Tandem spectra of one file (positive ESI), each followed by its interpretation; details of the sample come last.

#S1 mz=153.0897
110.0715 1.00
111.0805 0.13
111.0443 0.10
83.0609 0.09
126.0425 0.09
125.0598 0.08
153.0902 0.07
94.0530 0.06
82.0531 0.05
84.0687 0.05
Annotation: Likely formula C9H12O2 ([M+H]+, ion C9H13O2+). Elutes at 10 s.

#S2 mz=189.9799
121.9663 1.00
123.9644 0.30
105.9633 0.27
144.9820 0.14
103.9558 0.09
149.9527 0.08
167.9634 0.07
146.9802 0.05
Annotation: Likely inorganic or metal-containing ion. Elutes at 34 s.

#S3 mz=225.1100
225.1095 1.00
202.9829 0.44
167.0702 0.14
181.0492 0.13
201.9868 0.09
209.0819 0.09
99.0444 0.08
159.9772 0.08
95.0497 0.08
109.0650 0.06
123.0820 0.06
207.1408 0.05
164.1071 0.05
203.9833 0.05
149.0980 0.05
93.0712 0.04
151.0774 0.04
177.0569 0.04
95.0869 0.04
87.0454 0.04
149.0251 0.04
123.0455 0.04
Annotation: Tentative composition C10H18NaO4+. This scan alone may not settle the call. Elutes at 41 s.

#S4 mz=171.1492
171.1491 1.00 = C9H19N2O+ precursor
89.0714 0.64 = C3H9N2O+ (C6H10 lost)
83.0860 0.17 = C6H11+ (C3H8N2O lost)
139.0389 0.12
111.0445 0.10
97.1026 0.10
125.0976 0.09
95.0866 0.06 = C7H11+ (C2H8N2O lost)
97.0661 0.06
107.0870 0.06
109.1021 0.05 = C8H13+ (CH6N2O lost)
93.0708 0.05 = C7H9+ (C2H10N2O lost)
125.0607 0.03
81.0709 0.03 = C6H9+ (C3H10N2O lost)
153.1285 0.03
153.0924 0.03
95.0507 0.03
Annotation: Likely formula C9H18N2O ([M+H]+, ion C9H19N2O+). Elutes at 8 s.
Ranked candidates for C9H18N2O [M+H]+: 3-Cyclohexyl-1,1-dimethylurea, CN(C)C(=O)NC1CCCCC1, p=25%; 1-Cyclohexyl-3-ethylurea, CCNC(=O)NC1CCCCC1, p=5%; not listed, p=70%

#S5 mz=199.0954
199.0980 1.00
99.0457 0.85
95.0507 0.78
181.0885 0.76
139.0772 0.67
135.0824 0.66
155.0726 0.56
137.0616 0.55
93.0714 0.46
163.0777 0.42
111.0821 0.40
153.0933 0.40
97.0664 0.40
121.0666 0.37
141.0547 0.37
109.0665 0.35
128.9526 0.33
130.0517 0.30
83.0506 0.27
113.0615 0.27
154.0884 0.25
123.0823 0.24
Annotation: Ion formula C10H15O4+; adduct and structure open. This scan alone may not settle the call. Some main peaks are unassigned, so the spectrum may be mixed. Elutes at 37 s.

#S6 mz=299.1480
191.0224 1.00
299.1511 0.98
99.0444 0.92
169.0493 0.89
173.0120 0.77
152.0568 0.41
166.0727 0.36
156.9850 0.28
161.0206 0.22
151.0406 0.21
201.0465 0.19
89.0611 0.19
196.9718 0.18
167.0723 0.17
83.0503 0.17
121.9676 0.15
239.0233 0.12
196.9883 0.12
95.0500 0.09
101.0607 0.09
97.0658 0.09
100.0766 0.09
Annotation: Tentative composition C15H23O6+. The call may need more than this one scan. Some main peaks are unassigned, so the spectrum may be mixed. Elutes at 33 s.

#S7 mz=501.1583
501.1579 1.00 = C20H30NaO13+ precursor
317.0836 0.19 = C11H18NaO9+
137.0596 0.09 = C8H9O2+
369.1183 0.04 = C17H21O9+
206.0564 0.03
318.0901 0.02
341.0901 0.02
207.0642 0.02
363.2896 0.01
240.0884 0.01
78.0892 0.01
Annotation: Tentatively COc1cc(OC)c(OC2OC(COC3OCC(O)(CO)C3O)C(O)C(O)C2O)c(OC)c1 or a related isomer (C20H30O13, [M+Na]+). Likely class: Organooxygen compounds. Elutes at 38 s.

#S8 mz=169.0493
169.0494 1.00 = C8H9O4+ precursor
95.0496 0.89 = C6H7O+ (C2H2O3 lost)
109.0651 0.89
151.0390 0.80 = C8H7O3+ (H2O lost)
153.0909 0.72
83.0497 0.71 = C5H7O+ (C3H2O3 lost)
111.0807 0.60
107.9602 0.58
81.0704 0.55 = C6H9+ (C2O4 lost)
123.0806 0.54
111.0444 0.54 = C6H7O2+ (C2H2O2 lost)
125.0598 0.51 = C7H9O2+ (CO2 lost)
141.0546 0.48 = C7H9O3+ (CO lost)
85.0289 0.41 = C4H5O2+ (C4H4O2 lost)
95.0859 0.37
141.0909 0.35
123.9644 0.33
151.0752 0.30
94.0655 0.30
109.0287 0.28 = C6H5O2+ (C2H4O2 lost)
124.0760 0.27
97.0652 0.27 = C6H9O+ (C2O3 lost)
Annotation: Likely formula C8H8O4 ([M+H]+, ion C8H9O4+). Elutes at 41 s.

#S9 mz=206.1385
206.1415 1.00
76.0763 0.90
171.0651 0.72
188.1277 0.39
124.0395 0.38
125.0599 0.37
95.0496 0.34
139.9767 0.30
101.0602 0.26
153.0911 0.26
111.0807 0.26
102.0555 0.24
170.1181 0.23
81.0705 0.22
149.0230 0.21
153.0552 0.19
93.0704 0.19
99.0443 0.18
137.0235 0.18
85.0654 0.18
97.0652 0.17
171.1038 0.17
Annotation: Losses from the precursor: H2O to 188.1277, 2 H2O to 170.1181. Small ions: 102.0555 C4H8NO2+, 101.0602 C5H9O2+, 85.0654 C5H9O+, 76.0763 C3H10NO+. Elutes at 42 s.

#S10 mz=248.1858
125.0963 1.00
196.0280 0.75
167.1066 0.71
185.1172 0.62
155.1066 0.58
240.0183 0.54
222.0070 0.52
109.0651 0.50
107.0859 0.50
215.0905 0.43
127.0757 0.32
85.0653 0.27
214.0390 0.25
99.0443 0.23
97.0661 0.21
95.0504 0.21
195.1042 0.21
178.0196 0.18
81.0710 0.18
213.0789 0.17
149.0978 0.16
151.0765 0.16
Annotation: Tentative composition C12H26NO4+. Elutes at 43 s.

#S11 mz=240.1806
195.1226 1.00 = C8H19O5+ (C2H7N lost)
89.0602 0.43 = C4H9O2+
133.0859 0.27
196.1259 0.11
177.1121 0.06 = C8H17O4+ (C2H9NO lost)
107.0705 0.05 = C4H11O3+
151.0964 0.04 = C6H15O4+ (C4H11NO lost)
Annotation: Likely 3,6,9,12-Tetraoxatetradecan-1-ol, CCOCCOCCOCCOCCO (C10H22O5, [M+NH4]+). Likely class: Organooxygen compounds. Elutes at 33 s.
Ranked candidates for C10H22O5 [M+NH4]+: 3,6,9,12-Tetraoxatetradecan-1-ol, CCOCCOCCOCCOCCO, p=73%; not listed, p=27%

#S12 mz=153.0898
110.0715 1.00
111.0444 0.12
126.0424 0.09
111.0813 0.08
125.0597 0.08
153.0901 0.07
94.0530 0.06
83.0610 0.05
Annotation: Likely formula C9H12O2 ([M+H]+, ion C9H13O2+). Elutes at 26 s.

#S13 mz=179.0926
137.0821 1.00 = C6H9N4+ (C2H2O lost)
95.0619 0.24
179.0931 0.19 = C8H11N4O+ precursor
147.0460 0.18
105.0348 0.12
119.0507 0.11
138.0870 0.08
135.0813 0.07
95.0869 0.04
95.0505 0.04
161.0612 0.04
161.0837 0.04
Annotation: Tentative composition C8H11N4O+. This scan alone may not settle the call. Elutes at 14 s.

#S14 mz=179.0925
137.0821 1.00 = C6H9N4+ (C2H2O lost)
95.0608 0.29 = C5H7N2+ (C3H4N2O lost)
147.0440 0.28
179.0947 0.17 = C8H11N4O+ precursor
105.0346 0.14
119.0505 0.11
95.0505 0.11
163.0770 0.09
138.0865 0.08
161.0616 0.06
133.1023 0.05
95.0866 0.05
135.0814 0.05
133.0656 0.04
93.0709 0.04
Annotation: Tentative composition C8H11N4O+. This scan alone may not settle the call. Elutes at 19 s.

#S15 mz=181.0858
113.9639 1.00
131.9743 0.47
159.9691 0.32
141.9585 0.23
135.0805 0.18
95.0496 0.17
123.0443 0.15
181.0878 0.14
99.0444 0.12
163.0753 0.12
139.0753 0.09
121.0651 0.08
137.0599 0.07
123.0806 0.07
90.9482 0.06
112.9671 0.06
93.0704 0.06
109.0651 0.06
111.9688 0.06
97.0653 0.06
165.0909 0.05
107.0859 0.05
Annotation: Tentative composition C10H13O3+. Some main peaks are unassigned, so the spectrum may be mixed. Elutes at 40 s.

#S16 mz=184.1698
102.0917 1.00 = C5H12NO+ (C6H10 lost)
184.1695 0.22 = C11H22NO+ precursor
117.9800 0.12
125.0598 0.11
109.0651 0.10
98.0605 0.10 = C5H8NO+ (C6H14 lost)
121.0649 0.09
139.0754 0.08
97.0653 0.08 = C6H9O+ (C5H13N lost)
153.0544 0.08
166.0858 0.07
103.0950 0.07
84.9602 0.06
149.0595 0.06
116.9722 0.06
167.0699 0.06
107.0858 0.05 = C8H11+ (C3H11NO lost)
114.9564 0.05
85.0653 0.05 = C5H9O+ (C6H13N lost)
167.1063 0.05
95.0496 0.05 = C6H7O+ (C5H15N lost)
93.0702 0.05 = C7H9+ (C4H13NO lost)
Annotation: Likely formula C11H21NO ([M+H]+, ion C11H22NO+). Elutes at 42 s.

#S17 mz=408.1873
167.0702 1.00 = C9H11O3+
211.0965 0.19 = C11H15O4+
168.0735 0.12
239.1491 0.09 = C10H23O6+
229.1069 0.09 = C11H17O5+
284.2057 0.08
193.0860 0.05 = C11H13O3+
Annotation: Tentatively COc1cc(CC(O)CO)cc(OC)c1OC1OC(CO)C(O)C(O)C1O or a related isomer (C17H26O10, [M+NH4]+). Elutes at 42 s.
Ranked candidates for C17H26O10 [M+NH4]+: COc1cc(CC(O)CO)cc(OC)c1OC1OC(CO)C(O)C(O)C1O, p=53%; Todatriol glucoside, COc1cc(CC(O)COC2OC(CO)C(O)C(O)C2O)cc(O)c1OC, p=10%; COc1cc(CC(O)COC2OC(CO)C(O)C(O)C2O)cc(OC)c1O, p=6%; not listed, p=31%

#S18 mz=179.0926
137.0821 1.00 = C6H9N4+ (C2H2O lost)
95.0608 0.23 = C5H7N2+ (C3H4N2O lost)
179.0948 0.16 = C8H11N4O+ precursor
147.0459 0.11
138.0859 0.08
105.0338 0.07
119.0492 0.05
Annotation: Tentative composition C8H11N4O+. This scan alone may not settle the call. Elutes at 9 s.

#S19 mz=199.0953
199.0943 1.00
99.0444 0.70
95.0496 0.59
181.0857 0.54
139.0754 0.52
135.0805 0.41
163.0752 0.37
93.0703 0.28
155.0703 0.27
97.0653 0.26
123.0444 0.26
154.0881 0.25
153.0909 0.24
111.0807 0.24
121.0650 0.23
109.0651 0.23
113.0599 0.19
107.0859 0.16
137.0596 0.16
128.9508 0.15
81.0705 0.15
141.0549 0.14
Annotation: Losses from the precursor: H2O to 181.0857, 2 H2O to 163.0752, C2H4O2 to 139.0754. Small ions: 155.0703 C8H11O3+, 141.0549 C7H9O3+, 123.0444 C7H7O2+, 121.0650 C8H9O+, 113.0599 C6H9O2+, 111.0807 C7H11O+, 109.0651 C7H9O+, 107.0859 C8H11+, 99.0444 C5H7O2+, 97.0653 C6H9O+, 95.0496 C6H7O+, 93.0703 C7H9+, 81.0705 C6H9+. Elutes at 43 s.

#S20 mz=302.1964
302.1959 1.00 = C15H28NO5+ precursor
102.0917 0.72 = C5H12NO+
202.1072 0.38 = C9H16NO4+
123.1170 0.20 = C9H15+
162.0762 0.11 = C6H12NO4+
121.9663 0.10
145.0496 0.08 = C6H9O4+
137.0599 0.06 = C8H9O2+
81.0705 0.05 = C6H9+
203.1109 0.04
256.0172 0.04
151.0389 0.04 = C8H7O3+
203.0524 0.04
84.0821 0.03
103.0962 0.03
128.1085 0.03
Annotation: Likely formula C15H27NO5 ([M+H]+, ion C15H28NO5+). Elutes at 37 s.
Ranked candidates for C15H27NO5 [M+H]+: CC1(C)CC(O)CC(C)(C)N1CCOC(=O)CCC(=O)O, p=52%; not listed, p=48%

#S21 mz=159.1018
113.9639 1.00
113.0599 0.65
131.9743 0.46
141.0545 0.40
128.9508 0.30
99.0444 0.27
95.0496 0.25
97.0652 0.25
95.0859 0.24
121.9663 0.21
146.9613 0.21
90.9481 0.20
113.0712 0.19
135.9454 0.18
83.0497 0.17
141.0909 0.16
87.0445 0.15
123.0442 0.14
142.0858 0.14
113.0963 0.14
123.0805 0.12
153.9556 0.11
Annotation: Tentative composition C8H15O3+. Some main peaks are unassigned, so the spectrum may be mixed. Elutes at 32 s.

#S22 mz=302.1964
102.0917 1.00 = C5H12NO+
302.1958 0.85 = C15H28NO5+ precursor
123.1170 0.29 = C9H15+
137.0596 0.08 = C8H9O2+
121.9662 0.08
81.0704 0.08 = C6H9+
151.0390 0.07 = C8H7O3+
200.1033 0.05
86.0969 0.05 = C5H12N+
103.0961 0.05
Annotation: Tentatively CC1(C)CC(OC(=O)CCC(=O)O)CC(C)(C)N1CCO (C15H27NO5, [M+H]+). Elutes at 43 s.
Ranked candidates for C15H27NO5 [M+H]+: CC1(C)CC(OC(=O)CCC(=O)O)CC(C)(C)N1CCO, p=63%; CC1(C)CC(O)CC(C)(C)N1CCOC(=O)CCC(=O)O, p=5%; CCON1C(C)(C)CC(OC(=O)CCC(=O)O)CC1(C)C, p=4%; CC(O)N1C(C)(C)CC(OC(=O)CCC(=O)O)CC1(C)C, p=3%; not listed, p=25%

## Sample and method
Species named by the depositors: Bike
Mass spectrometer: Q Exactive
Study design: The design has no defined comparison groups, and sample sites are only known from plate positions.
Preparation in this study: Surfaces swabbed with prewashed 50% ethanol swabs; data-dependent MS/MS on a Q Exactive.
This injection: setting: bike and helmet surfaces; material: swab of bike, helmet or lock surface; extract: 50% ethanol swab
Study: Wide MS Course Human Habitat Group 1
